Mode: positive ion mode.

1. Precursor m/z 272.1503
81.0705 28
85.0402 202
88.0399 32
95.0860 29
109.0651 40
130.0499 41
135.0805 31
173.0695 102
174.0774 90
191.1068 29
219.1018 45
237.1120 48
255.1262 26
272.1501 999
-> [M+H]+ of C14H17N5O; best candidate, uncertain: 1,N6-4-Oxo-(2E)-nonenal-adenine, CCCCCC(=O)Cc1cnc2c3[nH]cnc3ncn12. A better scan would help confirm this. RT = 2.8 min.
Structure candidates for C14H17N5O [M+H]+, most likely first: 1,N6-4-Oxo-(2E)-nonenal-adenine, CCCCCC(=O)Cc1cnc2c3[nH]cnc3ncn12 (63%) | something else (37%)

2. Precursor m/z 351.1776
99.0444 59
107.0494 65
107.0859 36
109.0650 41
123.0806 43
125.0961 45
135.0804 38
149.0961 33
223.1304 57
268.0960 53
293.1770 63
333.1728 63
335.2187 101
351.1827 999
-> By mass alone: 125.0961 C8H13O+, 107.0494 C7H7O+, 99.0444 C5H7O2+. No confident formula. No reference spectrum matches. RT = 2.9 min

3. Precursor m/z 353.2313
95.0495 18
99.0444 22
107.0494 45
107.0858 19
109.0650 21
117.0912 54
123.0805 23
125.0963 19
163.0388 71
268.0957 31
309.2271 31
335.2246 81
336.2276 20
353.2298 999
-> By mass alone: 117.0912 C6H13O2+, 107.0494 C7H7O+, 99.0444 C5H7O2+. No confident formula. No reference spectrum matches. RT = 2.9 min

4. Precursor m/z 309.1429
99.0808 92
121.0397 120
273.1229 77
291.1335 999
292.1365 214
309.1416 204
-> Neutral losses: H2O to 291.1335. Ion C15H21N2O5+, likely [M+H]+ of C15H20N2O5; structure open. RT = 2.9 min

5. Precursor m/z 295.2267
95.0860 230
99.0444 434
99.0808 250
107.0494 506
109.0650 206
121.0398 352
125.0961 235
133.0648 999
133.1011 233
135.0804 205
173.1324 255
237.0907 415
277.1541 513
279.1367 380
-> Ion C18H31O3+, likely [M+H]+ of C18H30O3; structure open. RT = 2.9 min

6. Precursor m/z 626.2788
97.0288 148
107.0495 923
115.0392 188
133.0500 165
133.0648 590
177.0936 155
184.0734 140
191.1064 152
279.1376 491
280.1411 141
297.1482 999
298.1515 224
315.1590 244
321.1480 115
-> Tentatively O=C(CCc1ccc(O)cc1)CC(CCc1ccc(O)cc1)OC1OCC(O)C(OC2OC(CO)C(O)C(O)C2O)C1O or a related isomer (C30H40O13, [M+NH4]+). RT = 2.9 min.
Structure candidates for C30H40O13 [M+NH4]+, most likely first: O=C(CCc1ccc(O)cc1)CC(CCc1ccc(O)cc1)OC1OC(CO)C(O)C(O)C1OC1OCC(O)(CO)C1O (5%) | O=C(CCc1ccc(O)cc1)CC(CCc1ccc(O)cc1)OC1OC(COC2OC(CO)C(O)C2O)C(O)C(O)C1O (4%) | O=C(CCc1ccc(O)cc1)CC(CCc1ccc(O)cc1)OC1OC(COC2OCC(O)(CO)C2O)C(O)C(O)C1O (4%) | O=C(CCc1ccc(O)cc1)CC(CCc1ccc(O)cc1)OC1OCC(O)C(OC2OC(CO)C(O)C(O)C2O)C1O (3%) | something else (84%)

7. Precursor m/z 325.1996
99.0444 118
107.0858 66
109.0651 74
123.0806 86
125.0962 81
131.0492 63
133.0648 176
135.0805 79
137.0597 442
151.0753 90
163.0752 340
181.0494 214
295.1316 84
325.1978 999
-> By mass alone: 135.0805 C9H11O+, 125.0962 C8H13O+, 99.0444 C5H7O2+. Candidate ion formulas, none certain: C18H29O5+ (score 0.48, explains 95%). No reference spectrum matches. RT = 2.9 min

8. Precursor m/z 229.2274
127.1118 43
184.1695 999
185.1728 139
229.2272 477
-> Neutral losses: C2H7N to 184.1695. Likely N-[3-(dimethylamino)propyl]octanamide, CCCCCCCC(=O)NCCCN(C)C (C13H28N2O, [M+H]+). RT = 2.9 min.
Structure candidates for C13H28N2O [M+H]+, most likely first: N-[3-(dimethylamino)propyl]octanamide, CCCCCCCC(=O)NCCCN(C)C (78%) | something else (22%)

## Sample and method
Organism: Homo sapiens
MS platform: Q Exactive
Study design: Untargeted LC-MS/MS of human skin swabs collected after people interacted with public drinking fountains, as a course project.
Material: skin swab
Data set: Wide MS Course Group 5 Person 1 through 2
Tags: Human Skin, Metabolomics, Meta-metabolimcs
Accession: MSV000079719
